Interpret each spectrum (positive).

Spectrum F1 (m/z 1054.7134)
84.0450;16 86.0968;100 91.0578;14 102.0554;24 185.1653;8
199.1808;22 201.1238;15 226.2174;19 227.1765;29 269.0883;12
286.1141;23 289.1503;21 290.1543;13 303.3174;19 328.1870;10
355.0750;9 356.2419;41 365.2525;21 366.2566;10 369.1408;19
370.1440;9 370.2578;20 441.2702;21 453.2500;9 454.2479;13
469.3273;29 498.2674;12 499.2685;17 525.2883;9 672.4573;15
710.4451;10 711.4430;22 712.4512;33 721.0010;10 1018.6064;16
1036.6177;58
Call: By mass alone: 102.0554 C4H8NO2+, 86.0968 C5H12N+. Possible markers: 86.0968 (leucine or isoleucine immonium). No formula scored well. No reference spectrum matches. tR 6.1 min.

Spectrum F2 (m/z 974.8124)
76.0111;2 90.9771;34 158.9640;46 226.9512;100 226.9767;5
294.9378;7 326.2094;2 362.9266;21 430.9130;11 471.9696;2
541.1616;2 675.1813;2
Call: Reads as salt cluster ion (C14H10O24F6Na13+). tR 7.3 min.

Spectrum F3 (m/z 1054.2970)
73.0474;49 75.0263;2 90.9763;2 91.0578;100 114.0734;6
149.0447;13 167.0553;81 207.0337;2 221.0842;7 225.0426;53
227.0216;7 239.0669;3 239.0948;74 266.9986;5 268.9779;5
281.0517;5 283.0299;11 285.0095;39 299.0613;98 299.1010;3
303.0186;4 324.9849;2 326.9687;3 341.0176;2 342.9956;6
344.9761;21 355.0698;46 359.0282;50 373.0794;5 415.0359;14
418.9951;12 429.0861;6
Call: Likely siloxane background ion. tR 7.9 min.

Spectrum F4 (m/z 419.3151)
57.0705;54[C4H9+] 71.0480;4 71.0861;100[C5H11+] 82.9678;4 85.1017;44[C6H13+]
149.0233;73[C8H5O3+] 164.9484;4 203.0833;4 207.8309;5 224.7964;7
356.0222;4 374.4472;5
Call: C26H43O4+; most likely C26H42O4 as [M+H]+. No structure assigned. Likely class: Benzene and substituted derivatives. tR 9.6 min.
Candidates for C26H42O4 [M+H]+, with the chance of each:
  Diisononyl phthalate, CC(C)CCCCCCOC(=O)c1ccccc1C(=O)OCCCCCCC(C)C 0.30
  Bis(3,5,5-trimethylhexyl) phthalate, CC(CCOC(=O)c1ccccc1C(=O)OCCC(C)CC(C)(C)C)CC(C)(C)C 0.05
  bis(2,4-dimethylheptyl) benzene-1,2-dicarboxylate, CCCC(C)CC(C)COC(=O)c1ccccc1C(=O)OCC(C)CC(C)CCC 0.03
  other 0.62

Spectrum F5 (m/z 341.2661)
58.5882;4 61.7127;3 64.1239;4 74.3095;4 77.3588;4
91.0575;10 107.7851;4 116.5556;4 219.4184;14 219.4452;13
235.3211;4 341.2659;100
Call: Composition C18H38NaO4+; not identified further. Another ion of the same compound would help confirm this. tR 7.5 min.

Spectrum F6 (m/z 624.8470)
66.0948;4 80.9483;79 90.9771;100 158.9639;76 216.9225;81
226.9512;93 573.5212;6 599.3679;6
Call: Likely inorganic or metal-containing ion. tR 7.5 min.

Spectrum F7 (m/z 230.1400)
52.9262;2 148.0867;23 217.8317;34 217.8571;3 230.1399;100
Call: Ion formula probably C12H16N5+. A better scan would help confirm this. tR 7.4 min.

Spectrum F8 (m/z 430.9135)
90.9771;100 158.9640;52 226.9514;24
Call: Reads as salt cluster ion (C6H6O12Na7+). tR 8.0 min.

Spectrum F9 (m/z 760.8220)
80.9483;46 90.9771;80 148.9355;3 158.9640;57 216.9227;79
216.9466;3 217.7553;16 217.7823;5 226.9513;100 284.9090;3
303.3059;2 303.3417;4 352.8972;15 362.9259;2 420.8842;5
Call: Reads as salt cluster ion (C10H10O20ClNa12+). tR 8.0 min.

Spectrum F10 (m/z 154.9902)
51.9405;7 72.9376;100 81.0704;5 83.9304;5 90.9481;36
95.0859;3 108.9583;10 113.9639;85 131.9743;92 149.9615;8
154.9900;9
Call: Likely inorganic or metal-containing ion. tR 5.2 min.

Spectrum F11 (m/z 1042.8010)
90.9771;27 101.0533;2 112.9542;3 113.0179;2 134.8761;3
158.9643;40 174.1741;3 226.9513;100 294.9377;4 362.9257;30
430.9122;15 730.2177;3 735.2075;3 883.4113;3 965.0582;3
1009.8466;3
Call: Reads as salt cluster ion (C15H11O26F6Na14+). tR 7.2 min.

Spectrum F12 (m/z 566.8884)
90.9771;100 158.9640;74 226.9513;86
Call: Likely inorganic or metal-containing ion. tR 8.0 min.

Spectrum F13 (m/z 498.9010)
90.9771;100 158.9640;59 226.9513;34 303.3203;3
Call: Reads as salt cluster ion (C7H3O10F6Na6+). tR 7.3 min.

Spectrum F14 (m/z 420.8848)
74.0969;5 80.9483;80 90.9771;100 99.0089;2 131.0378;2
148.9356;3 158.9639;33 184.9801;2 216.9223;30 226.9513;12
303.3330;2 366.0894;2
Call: Likely inorganic or metal-containing ion. tR 7.3 min.

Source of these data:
Organism: Bacillus subtilis
Acquired on: Q Exactive HF
Preparation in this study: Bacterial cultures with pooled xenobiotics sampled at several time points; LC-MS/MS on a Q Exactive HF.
Time: time point 6
Method: Q Exactive HF
Dataset: 20220524 ChemProp2 Xenobiotic Metabolism Experiment 2
Tags: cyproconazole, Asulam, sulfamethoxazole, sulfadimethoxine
